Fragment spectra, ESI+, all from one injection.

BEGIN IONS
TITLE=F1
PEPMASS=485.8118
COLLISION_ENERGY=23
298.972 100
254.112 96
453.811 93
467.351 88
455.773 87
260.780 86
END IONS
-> Reads as inorganic or metal-containing ion. Confidence 0.65. Elutes at 29.1 min.

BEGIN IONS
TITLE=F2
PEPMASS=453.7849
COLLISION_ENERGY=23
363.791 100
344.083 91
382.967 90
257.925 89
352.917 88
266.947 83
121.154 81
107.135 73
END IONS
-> Reads as inorganic or metal-containing ion. Confidence 0.65. Elutes at 29.1 min.

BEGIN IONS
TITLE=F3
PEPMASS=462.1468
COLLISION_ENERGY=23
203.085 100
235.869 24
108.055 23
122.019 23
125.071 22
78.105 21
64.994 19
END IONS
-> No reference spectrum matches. No formula scored well. Elutes at 28.8 min.

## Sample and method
Sample origin: Homo sapiens
Mass spectrometer: Thermo Orbitrap Exploris 240
Preparation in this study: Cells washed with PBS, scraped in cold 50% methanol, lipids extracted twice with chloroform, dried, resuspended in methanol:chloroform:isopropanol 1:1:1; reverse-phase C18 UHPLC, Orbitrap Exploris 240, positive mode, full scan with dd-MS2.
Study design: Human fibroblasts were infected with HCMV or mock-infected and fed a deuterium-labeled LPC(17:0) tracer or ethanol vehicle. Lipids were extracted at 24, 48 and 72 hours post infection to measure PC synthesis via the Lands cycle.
Sample: time: 72 hours post infection; treatment: HCMV infection (TB40/E-GFP); material: cultured fibroblast cells; strain: HFF-hTERT fibroblasts
Title: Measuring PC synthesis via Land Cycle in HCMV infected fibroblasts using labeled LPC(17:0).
